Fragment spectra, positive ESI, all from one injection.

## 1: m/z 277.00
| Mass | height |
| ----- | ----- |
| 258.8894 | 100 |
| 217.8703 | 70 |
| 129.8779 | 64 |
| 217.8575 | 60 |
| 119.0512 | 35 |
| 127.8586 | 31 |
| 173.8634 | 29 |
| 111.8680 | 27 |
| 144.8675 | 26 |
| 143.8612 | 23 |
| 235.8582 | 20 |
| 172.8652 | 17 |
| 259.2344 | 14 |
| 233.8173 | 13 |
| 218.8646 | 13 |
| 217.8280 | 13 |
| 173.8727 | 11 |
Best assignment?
Likely inorganic or metal-containing ion. This scan alone may not settle the call. Retention time: 41 s.

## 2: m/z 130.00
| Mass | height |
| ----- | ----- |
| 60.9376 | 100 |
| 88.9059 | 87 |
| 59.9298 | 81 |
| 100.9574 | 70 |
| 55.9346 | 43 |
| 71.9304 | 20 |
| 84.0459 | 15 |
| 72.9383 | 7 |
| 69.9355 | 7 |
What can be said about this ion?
Likely inorganic or metal-containing ion. Retention time: 41 s.

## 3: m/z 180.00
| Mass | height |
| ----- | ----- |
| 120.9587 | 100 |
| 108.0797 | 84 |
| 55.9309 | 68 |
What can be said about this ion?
Likely inorganic or metal-containing ion. This scan alone may not settle the call. Retention time: 41 s.

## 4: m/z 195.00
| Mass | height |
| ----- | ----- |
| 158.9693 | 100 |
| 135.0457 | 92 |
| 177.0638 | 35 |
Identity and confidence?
Likely inorganic or metal-containing ion. This scan alone may not settle the call. Retention time: 41 s.

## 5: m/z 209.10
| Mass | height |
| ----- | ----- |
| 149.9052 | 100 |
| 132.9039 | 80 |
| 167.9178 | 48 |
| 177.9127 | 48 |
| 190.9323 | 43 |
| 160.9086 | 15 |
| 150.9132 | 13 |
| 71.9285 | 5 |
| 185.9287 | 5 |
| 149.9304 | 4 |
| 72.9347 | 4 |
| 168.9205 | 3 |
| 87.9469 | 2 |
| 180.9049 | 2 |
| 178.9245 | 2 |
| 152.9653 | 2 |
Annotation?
Likely inorganic or metal-containing ion. Retention time: 41 s.

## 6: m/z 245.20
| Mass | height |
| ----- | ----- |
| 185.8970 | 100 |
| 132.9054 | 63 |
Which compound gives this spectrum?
Likely inorganic or metal-containing ion. This scan alone may not settle the call. Retention time: 41 s.

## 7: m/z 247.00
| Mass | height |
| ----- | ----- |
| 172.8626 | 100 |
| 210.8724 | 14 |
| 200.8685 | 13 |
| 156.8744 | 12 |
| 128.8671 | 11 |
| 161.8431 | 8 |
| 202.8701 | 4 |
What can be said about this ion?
Likely inorganic or metal-containing ion. Retention time: 41 s.

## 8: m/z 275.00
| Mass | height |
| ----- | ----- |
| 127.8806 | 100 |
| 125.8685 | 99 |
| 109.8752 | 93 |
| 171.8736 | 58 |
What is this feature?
Likely inorganic or metal-containing ion. This scan alone may not settle the call. Retention time: 41 s.

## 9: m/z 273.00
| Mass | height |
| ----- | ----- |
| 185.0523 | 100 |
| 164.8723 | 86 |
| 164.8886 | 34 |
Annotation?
Likely inorganic or metal-containing ion. This scan alone may not settle the call. Retention time: 41 s.

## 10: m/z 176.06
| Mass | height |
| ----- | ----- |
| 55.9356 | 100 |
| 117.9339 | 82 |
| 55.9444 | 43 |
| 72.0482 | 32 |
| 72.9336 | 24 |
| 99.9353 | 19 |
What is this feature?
Likely inorganic or metal-containing ion. This scan alone may not settle the call. Retention time: 42 s.

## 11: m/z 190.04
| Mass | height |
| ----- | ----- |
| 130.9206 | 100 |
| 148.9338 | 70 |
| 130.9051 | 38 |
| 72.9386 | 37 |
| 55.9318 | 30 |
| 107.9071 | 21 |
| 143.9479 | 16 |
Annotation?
Likely inorganic or metal-containing ion. Retention time: 42 s.

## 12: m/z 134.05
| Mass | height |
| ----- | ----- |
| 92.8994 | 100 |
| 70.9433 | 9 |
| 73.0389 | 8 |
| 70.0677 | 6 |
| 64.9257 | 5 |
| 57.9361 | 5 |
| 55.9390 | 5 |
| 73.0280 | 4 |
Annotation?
Likely inorganic or metal-containing ion. Retention time: 42 s.

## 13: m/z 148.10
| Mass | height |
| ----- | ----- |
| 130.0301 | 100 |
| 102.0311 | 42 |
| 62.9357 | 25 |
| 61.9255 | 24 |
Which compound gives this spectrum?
Likely inorganic or metal-containing ion. This scan alone may not settle the call. Retention time: 42 s.

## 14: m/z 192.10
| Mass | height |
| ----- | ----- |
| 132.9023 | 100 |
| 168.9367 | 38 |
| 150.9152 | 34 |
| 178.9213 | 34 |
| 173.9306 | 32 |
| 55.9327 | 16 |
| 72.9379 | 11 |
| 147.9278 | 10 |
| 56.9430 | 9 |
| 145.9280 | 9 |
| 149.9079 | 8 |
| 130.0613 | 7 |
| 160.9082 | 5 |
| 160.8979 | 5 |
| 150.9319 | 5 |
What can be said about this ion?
Likely inorganic or metal-containing ion. Retention time: 42 s.

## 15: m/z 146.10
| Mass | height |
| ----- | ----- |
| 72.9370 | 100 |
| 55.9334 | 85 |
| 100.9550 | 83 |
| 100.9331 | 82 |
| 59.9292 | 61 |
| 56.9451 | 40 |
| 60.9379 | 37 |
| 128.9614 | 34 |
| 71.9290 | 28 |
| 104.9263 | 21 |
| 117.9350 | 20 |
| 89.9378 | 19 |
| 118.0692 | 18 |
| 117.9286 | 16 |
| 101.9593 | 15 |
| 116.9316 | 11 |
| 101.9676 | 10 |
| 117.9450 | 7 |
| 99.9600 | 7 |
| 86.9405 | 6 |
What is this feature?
Likely inorganic or metal-containing ion. Retention time: 43 s.

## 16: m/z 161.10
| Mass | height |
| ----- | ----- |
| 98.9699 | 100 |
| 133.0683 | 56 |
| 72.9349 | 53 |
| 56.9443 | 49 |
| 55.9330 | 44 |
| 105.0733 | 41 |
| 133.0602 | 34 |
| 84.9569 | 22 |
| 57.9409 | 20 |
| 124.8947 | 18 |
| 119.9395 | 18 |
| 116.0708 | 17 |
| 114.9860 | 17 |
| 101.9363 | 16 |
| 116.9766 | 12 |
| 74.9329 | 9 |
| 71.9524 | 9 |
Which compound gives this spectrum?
Likely inorganic or metal-containing ion. Retention time: 43 s.

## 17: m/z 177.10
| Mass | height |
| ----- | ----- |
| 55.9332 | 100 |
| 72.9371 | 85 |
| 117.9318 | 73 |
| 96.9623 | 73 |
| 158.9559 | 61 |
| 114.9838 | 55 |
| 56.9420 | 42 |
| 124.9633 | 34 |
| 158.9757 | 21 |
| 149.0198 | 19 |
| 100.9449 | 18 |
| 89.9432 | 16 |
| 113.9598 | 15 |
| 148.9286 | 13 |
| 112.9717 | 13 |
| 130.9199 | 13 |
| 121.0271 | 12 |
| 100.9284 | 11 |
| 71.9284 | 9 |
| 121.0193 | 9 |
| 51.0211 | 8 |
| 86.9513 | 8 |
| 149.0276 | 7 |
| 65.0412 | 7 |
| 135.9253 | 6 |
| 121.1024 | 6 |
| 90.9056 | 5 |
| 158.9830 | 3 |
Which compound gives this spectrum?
Likely inorganic or metal-containing ion. The spectrum may be mixed. Retention time: 43 s.

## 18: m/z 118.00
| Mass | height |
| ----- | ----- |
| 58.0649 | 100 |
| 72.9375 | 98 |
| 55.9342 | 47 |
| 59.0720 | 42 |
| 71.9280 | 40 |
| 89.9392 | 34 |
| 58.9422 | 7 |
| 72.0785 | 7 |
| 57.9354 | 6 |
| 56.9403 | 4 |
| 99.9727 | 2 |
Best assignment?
Likely inorganic or metal-containing ion. Retention time: 43 s.

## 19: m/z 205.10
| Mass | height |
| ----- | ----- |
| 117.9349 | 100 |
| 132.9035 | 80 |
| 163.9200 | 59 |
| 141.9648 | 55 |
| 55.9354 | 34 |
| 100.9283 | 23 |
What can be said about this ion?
Likely inorganic or metal-containing ion. This scan alone may not settle the call. Retention time: 43 s.

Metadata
Organism or sample type: Mus musculus
Instrument: ABI Sciex 5600 TripleTOF
Genotype: wild type
Material: serum
Treatment: none (chow diet)
Sample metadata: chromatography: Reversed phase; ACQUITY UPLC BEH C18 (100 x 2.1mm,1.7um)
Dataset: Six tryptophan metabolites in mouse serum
